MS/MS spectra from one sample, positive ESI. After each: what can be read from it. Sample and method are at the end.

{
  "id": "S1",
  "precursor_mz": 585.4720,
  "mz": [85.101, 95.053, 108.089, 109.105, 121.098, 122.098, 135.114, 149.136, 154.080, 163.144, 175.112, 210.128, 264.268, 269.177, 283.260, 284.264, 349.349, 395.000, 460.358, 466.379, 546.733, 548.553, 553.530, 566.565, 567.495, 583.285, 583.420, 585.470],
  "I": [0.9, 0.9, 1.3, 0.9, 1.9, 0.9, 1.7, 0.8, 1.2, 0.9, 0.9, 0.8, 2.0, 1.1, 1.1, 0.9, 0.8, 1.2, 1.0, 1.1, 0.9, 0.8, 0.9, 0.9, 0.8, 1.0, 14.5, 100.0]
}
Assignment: Small ions: 163.144 C7H19N2O2+, 85.101 C6H13+. tR 484 s.

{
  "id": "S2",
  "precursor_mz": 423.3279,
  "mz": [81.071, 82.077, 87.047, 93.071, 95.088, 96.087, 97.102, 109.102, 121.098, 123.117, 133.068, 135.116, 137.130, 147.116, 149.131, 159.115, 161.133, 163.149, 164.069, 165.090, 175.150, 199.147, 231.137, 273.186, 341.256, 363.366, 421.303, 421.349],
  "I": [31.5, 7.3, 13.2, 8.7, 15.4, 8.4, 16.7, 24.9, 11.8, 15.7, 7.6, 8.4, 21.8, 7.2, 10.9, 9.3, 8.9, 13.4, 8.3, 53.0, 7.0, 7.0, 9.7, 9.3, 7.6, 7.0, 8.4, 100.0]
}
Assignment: Composition C29H43O2+; not identified further. This scan alone may not settle the call. tR 484 s.

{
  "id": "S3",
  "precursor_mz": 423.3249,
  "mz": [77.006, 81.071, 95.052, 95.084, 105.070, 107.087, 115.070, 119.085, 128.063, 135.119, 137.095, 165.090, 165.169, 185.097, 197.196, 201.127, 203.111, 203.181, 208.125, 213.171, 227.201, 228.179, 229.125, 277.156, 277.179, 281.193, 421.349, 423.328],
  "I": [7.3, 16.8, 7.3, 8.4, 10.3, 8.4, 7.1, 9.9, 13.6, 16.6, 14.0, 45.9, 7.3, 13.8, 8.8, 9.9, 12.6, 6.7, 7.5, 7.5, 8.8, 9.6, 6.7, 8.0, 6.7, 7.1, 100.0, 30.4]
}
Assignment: Composition C29H43O2+; not identified further. This scan alone may not settle the call. tR 486 s.

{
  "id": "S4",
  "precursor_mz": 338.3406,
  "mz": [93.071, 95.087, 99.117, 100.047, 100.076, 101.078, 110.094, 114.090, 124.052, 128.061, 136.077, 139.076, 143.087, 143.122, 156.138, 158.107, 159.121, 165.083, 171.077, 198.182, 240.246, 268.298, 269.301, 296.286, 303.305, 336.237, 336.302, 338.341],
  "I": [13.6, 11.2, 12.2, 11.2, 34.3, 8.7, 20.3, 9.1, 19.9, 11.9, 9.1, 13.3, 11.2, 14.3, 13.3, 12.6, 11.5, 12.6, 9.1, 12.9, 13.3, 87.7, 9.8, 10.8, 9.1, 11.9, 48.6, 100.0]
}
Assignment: Tentative composition C22H44NO+. This scan alone may not settle the call. tR 489 s.

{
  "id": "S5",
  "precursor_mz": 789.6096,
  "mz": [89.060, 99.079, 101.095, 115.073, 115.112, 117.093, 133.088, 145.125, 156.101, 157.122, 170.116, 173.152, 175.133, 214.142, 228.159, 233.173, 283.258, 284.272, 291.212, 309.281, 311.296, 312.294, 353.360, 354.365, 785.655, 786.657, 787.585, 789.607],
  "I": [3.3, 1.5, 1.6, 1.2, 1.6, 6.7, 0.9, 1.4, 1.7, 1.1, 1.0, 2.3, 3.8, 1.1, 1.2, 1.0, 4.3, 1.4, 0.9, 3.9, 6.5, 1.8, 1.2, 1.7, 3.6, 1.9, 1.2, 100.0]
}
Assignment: Small ions: 157.122 C9H17O2+, 115.112 C7H15O+, 89.060 C4H9O2+. tR 495 s.

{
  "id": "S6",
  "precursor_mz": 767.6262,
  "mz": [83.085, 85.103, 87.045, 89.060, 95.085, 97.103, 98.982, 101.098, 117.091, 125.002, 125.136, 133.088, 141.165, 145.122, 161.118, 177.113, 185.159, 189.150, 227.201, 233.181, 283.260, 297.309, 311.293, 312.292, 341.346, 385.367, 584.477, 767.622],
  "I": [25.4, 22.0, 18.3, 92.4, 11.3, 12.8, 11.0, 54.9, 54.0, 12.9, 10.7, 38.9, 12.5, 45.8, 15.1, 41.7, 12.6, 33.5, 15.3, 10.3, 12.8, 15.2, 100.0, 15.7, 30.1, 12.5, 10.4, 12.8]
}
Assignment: Small ions: 117.091 C6H13O2+, 95.085 C7H11+, 89.060 C4H9O2+, 83.085 C6H11+. tR 496 s.

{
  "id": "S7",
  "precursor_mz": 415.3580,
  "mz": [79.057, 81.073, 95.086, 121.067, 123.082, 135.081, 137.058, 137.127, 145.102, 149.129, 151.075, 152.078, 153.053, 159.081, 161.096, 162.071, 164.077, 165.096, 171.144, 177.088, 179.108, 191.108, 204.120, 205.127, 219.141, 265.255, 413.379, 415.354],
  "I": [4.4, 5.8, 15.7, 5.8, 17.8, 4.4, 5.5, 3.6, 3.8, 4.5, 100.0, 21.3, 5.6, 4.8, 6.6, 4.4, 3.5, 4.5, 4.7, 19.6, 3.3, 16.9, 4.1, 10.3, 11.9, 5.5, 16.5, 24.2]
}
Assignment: Tentative composition C28H47O2+. Likely class: Prenol lipids. tR 497 s.
Structure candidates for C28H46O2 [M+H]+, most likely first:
  CC(=CCCC1(C)CCc2cc(O)c(C)c(C)c2O1)CCCC(C)CCCC(C)C: 0.10
  CC(C)=CCCC(C)CCCC(C)CCCC1(C)CCc2cc(O)c(C)c(C)c2O1: 0.09
  CC(=CCCC(C)CCCC1(C)CCc2cc(O)c(C)c(C)c2O1)CCCC(C)C: 0.08
  CC(=CCCC(C)CCCC1(C)CCc2c(C)c(O)cc(C)c2O1)CCCC(C)C: 0.07
  CC(=CCCC1(C)CCc2c(C)c(O)cc(C)c2O1)CCCC(C)CCCC(C)C: 0.06
  other: 0.60
Peak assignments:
  m/z 415.354 C28H47O2+ precursor
  m/z 161.096 C11H13O+
  m/z 159.081 C11H11O+
  m/z 151.075 C9H11O2+
  m/z 135.081 C9H11O+
  m/z 95.086 C7H11+

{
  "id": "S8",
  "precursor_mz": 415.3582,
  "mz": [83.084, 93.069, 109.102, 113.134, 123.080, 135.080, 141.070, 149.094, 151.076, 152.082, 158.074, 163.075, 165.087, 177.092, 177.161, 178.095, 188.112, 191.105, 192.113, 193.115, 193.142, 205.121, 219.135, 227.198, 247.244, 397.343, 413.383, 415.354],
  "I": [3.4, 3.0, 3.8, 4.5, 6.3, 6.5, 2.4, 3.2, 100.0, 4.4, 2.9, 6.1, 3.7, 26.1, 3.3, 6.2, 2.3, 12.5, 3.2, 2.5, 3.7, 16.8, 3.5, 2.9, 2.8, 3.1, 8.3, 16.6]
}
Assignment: Tentative composition C28H47O2+. This scan alone may not settle the call. tR 498 s.
Structure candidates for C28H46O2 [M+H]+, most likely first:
  CC(C)=CCCC(C)CCCC(C)CCCC1(C)CCc2cc(O)c(C)c(C)c2O1: 0.10
  CC(=CCCC1(C)CCc2cc(O)c(C)c(C)c2O1)CCCC(C)CCCC(C)C: 0.09
  CC(=CCCC(C)CCCC1(C)CCc2cc(O)c(C)c(C)c2O1)CCCC(C)C: 0.09
  CC(=CCCC(C)CCCC1(C)CCc2c(C)c(O)cc(C)c2O1)CCCC(C)C: 0.07
  CC(C)=CCCC(C)CCCC(C)CCCC1(C)CCc2c(C)c(O)cc(C)c2O1: 0.06
  other: 0.59
Peak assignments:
  m/z 415.354 C28H47O2+ precursor
  m/z 177.092 C11H13O2+
  m/z 163.075 C10H11O2+
  m/z 151.076 C9H11O2+
  m/z 135.080 C9H11O+
  m/z 123.080 C8H11O+

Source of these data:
Organism: Homo sapiens
Mass spectrometer: maXis
Material: feces (swab extract)
Extract: 90% ethanol
Method: RP C18 LC-MS/MS positive, maXis qTOF
Data set: AMG 500 antibiotics 09222016
